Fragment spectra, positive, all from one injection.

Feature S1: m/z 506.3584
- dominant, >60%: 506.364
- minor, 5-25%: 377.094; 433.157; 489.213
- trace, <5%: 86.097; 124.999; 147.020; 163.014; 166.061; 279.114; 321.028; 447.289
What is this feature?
Ion formula probably C26H53NO6P+. Retention time: 2.4 min.

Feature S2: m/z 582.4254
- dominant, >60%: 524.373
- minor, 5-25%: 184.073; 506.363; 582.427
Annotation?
Ranked ion formulas (unconfirmed): C29H60NO10+ (95% of fragment height). Retention time: 2.4 min.

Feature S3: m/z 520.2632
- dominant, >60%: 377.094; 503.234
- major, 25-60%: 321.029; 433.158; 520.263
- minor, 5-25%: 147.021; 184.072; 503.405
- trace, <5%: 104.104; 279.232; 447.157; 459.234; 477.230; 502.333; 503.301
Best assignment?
Ranked ion formulas (unconfirmed): C27H36F2N3O5+ (80% of fragment height); C30H35FN3O4+ (80% of fragment height). Neutral losses: NH3 to 503.234. Retention time: 2.6 min.

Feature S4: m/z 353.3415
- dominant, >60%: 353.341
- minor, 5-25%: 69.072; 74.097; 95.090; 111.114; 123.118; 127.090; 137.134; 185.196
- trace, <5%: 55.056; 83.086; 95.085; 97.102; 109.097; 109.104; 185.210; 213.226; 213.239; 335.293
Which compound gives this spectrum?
By mass alone: 97.102 C7H13+, 83.086 C6H11+, 74.097 C4H12N+. Retention time: 2.7 min.

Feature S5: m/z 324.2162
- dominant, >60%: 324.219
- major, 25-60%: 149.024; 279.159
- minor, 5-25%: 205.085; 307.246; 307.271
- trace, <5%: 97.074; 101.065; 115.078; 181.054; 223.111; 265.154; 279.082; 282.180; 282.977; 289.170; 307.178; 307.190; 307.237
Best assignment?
The ion is C18H30NO4+. This scan alone may not settle the call. Retention time: 2.9 min.
Assigned peaks: 324.219: precursor; 307.190: C18H27O4+ (loss of NH3); 279.159: C16H23O4+ (loss of C2H7N); 149.024: C8H5O3+

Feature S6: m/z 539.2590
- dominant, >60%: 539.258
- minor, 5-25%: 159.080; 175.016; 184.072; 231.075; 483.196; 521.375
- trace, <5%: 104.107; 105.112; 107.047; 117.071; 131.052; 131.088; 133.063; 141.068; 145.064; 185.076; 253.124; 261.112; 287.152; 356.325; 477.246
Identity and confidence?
Neutral losses: C4H8 to 483.196. By mass alone: 105.112 C3H13N4+, 104.107 C5H14NO+. Retention time: 2.9 min.

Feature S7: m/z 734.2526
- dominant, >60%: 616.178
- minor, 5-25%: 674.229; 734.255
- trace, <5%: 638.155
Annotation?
Ranked ion formulas (unconfirmed): C31H44NO19+ (93% of fragment height). Neutral losses: C2H4O2 to 674.229. Retention time: 3.0 min.

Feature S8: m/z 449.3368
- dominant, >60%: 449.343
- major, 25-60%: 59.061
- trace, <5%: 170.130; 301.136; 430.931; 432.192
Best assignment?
Ranked ion formulas (unconfirmed): C26H45N2O4+ (61% of fragment height). By mass alone: 59.061 C2H7N2+. Retention time: 3.1 min.

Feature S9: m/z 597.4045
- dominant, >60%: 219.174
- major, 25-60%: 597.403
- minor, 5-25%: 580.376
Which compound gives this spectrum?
Ranked ion formulas (unconfirmed): C34H53N4O5+ (100% of fragment height); C39H53N2O3+ (100% of fragment height). Neutral losses: NH3 to 580.376. Retention time: 3.2 min.

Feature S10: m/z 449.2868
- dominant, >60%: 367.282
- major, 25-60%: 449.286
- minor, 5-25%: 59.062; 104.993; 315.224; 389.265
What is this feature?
Ranked ion formulas (unconfirmed): C21H41N2O8+ (76% of fragment height). Neutral losses: C2H4O2 to 389.265. Retention time: 3.3 min.

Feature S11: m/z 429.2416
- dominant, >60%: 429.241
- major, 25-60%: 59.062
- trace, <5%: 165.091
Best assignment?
Ion formula probably C24H38KO4+. This ion alone may not settle the call. Retention time: 3.4 min.

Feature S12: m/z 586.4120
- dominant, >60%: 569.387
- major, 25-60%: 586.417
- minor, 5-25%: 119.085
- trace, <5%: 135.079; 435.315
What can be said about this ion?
Ranked ion formulas (unconfirmed): C35H56NO6+ (80% of fragment height). Top candidate: [M+NH4]+ of C35H52O6. Assuming C35H56NO6+: peaks explained: 569.387 C35H53O6+, 135.079 C9H11O+, 119.085 C9H11+. Retention time: 3.5 min.

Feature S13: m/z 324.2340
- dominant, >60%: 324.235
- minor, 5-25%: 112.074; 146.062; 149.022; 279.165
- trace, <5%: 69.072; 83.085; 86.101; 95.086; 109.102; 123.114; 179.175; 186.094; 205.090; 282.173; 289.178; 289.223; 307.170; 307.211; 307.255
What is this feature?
By mass alone: 109.102 C8H13+, 95.086 C7H11+, 83.085 C6H11+. Retention time: 3.6 min.

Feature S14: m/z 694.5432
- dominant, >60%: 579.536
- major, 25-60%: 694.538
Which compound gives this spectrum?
Ion formula probably C37H77NO8P+. Retention time: 3.7 min.

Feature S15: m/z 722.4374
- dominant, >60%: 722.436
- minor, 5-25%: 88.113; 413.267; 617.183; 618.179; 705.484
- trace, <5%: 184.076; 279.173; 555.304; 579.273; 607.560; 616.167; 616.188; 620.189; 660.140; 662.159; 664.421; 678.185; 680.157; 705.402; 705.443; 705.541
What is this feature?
Neutral losses: NH3 to 705.402. By mass alone: 88.113 C5H14N+. Retention time: 3.8 min.

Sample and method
Source: Mus musculus
Sample: treatment: high-fat diet plus streptozotocin, diet reversed to control; time: 24 weeks of age; strain: C57BL/6; material: plasma
Dataset: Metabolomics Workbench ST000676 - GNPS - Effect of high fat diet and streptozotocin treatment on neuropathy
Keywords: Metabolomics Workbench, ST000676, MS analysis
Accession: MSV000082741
